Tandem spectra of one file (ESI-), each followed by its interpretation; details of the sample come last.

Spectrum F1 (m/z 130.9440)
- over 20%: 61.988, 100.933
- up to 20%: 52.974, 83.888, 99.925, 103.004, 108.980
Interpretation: Likely inorganic or metal-containing ion. The spectrum may be mixed. Observed at 431 s. CE 35.

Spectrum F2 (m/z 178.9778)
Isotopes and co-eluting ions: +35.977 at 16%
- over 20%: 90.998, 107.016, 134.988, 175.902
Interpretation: Likely inorganic or metal-containing ion. This scan alone may not settle the call. Observed at 433 s. CE 35.

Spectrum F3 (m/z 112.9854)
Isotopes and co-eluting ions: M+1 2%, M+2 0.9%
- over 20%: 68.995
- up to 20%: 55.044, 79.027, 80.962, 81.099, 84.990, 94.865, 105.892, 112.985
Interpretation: Likely Trifluoroacetic acid, O=C(O)C(F)(F)F (C2HF3O2, [M-H]-). This scan alone may not settle the call. Observed at 434 s. CE 35.
Peak formulas, by exact mass: 112.985: C2F3O2- (precursor); 68.995: CF3- loss of CO2
Possible structures for C2HF3O2 [M-H]- (probability): Trifluoroacetic acid, O=C(O)C(F)(F)F: 77%; not listed: 23%

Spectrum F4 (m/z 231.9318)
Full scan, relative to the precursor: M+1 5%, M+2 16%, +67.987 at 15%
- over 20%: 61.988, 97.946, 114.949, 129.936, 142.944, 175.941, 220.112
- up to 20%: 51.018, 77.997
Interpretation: Likely inorganic or metal-containing ion. Observed at 435 s. CE 35.

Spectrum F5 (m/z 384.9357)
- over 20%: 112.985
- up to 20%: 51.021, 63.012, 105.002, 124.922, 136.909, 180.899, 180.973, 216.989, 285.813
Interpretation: Probably not a sample metabolite as such: salt cluster ion, C6O6F9Na2-. The spectrum may be mixed. Observed at 433 s. CE 35.

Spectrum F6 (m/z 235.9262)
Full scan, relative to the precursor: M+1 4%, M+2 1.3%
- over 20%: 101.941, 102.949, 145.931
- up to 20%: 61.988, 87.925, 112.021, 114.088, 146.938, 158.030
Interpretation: Likely inorganic or metal-containing ion. Observed at 429 s. CE 35.

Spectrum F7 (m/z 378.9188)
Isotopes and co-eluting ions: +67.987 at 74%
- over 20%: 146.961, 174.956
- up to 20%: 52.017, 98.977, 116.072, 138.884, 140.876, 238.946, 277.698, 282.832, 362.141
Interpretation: Likely inorganic or metal-containing ion. Observed at 430 s. CE 35.

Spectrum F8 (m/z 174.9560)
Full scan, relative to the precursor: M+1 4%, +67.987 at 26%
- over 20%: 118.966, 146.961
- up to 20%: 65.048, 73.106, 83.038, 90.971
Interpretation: Probably not a sample metabolite as such: calcium adduct ion, CaC3H3O6-. Observed at 430 s. CE 35.

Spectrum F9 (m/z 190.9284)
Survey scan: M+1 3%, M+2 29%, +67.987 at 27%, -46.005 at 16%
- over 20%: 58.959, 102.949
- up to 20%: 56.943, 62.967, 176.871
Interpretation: Likely inorganic or metal-containing ion. This scan alone may not settle the call. Observed at 429 s. CE 35.

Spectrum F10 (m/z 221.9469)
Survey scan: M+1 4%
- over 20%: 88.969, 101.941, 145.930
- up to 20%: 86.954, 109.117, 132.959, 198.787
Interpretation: Likely inorganic or metal-containing ion. Observed at 429 s. CE 35.

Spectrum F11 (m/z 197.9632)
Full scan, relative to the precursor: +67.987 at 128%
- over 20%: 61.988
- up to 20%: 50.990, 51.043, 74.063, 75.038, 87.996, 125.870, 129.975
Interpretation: Probably not a sample metabolite as such: salt cluster ion, C2H2NO7Na2-. This scan alone may not settle the call. Observed at 428 s. CE 35.

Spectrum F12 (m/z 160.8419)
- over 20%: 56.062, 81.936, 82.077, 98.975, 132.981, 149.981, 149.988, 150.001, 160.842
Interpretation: Likely inorganic or metal-containing ion. This scan alone may not settle the call. Observed at 428 s. CE 35.

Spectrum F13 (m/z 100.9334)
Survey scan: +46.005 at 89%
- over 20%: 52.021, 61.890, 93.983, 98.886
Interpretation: Likely inorganic or metal-containing ion. Observed at 429 s. CE 35.

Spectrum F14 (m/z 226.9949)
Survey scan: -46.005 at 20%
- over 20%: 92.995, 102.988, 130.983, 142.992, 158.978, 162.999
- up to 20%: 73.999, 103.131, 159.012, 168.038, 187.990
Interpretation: The ion is C5H2F7O2-. Some main peaks are unassigned, so the spectrum may be mixed. Observed at 433 s. CE 35.

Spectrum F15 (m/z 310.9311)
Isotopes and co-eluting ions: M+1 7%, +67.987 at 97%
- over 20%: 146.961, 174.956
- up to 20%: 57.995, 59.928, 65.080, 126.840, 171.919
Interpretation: Likely inorganic or metal-containing ion. This scan alone may not settle the call. Observed at 433 s. CE 35.

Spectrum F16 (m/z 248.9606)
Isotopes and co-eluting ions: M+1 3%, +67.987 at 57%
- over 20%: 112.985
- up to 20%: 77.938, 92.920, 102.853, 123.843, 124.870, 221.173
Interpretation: Likely inorganic or metal-containing ion. Observed at 429 s. CE 35.

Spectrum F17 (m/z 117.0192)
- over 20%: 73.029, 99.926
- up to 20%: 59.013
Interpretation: The ion is C4H5O4-. Some main peaks are unassigned, so the spectrum may be mixed. The spectrum may be mixed. Observed at 430 s. CE 35.

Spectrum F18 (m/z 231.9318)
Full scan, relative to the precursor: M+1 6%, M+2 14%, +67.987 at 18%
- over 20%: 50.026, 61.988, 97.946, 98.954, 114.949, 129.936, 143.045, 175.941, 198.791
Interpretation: Likely inorganic or metal-containing ion. Observed at 429 s. CE 35.

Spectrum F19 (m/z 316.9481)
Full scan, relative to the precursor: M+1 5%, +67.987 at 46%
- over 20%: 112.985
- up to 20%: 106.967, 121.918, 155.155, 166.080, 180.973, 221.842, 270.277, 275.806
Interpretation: Probably not a sample metabolite as such: salt cluster ion, C5H5O10Na4-. Observed at 431 s. CE 35.

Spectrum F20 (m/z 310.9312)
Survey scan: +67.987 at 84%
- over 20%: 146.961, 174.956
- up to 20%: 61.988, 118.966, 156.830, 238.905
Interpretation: Likely inorganic or metal-containing ion. Observed at 428 s. CE 35.

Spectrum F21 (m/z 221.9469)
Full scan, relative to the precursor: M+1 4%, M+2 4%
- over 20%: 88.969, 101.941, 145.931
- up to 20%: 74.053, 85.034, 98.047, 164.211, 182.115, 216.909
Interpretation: Likely metal adduct ion. Observed at 435 s. CE 35.

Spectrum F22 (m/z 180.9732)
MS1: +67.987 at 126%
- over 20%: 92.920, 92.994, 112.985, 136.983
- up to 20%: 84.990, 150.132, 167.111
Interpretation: Likely inorganic or metal-containing ion. Observed at 432 s. CE 35.

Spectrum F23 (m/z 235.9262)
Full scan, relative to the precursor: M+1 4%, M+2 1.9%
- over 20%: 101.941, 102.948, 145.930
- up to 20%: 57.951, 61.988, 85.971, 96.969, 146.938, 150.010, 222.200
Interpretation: Likely inorganic or metal-containing ion. Observed at 434 s. CE 35.

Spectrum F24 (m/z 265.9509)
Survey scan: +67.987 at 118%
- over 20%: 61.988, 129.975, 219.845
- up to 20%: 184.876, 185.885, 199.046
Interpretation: Probably not a sample metabolite as such: salt cluster ion, C3H3NO9Na3-. Observed at 431 s. CE 35.

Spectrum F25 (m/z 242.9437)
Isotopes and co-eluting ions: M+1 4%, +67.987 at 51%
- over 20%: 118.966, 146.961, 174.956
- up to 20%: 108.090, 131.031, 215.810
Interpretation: Likely inorganic or metal-containing ion. This scan alone may not settle the call. Observed at 432 s. CE 35.

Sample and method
Organism or sample type: Vibrio cholerae
MS platform: Thermo Fusion Orbitrap
Strain: N16961 background
Method: rp neg
Material: bacterial cells
Sample: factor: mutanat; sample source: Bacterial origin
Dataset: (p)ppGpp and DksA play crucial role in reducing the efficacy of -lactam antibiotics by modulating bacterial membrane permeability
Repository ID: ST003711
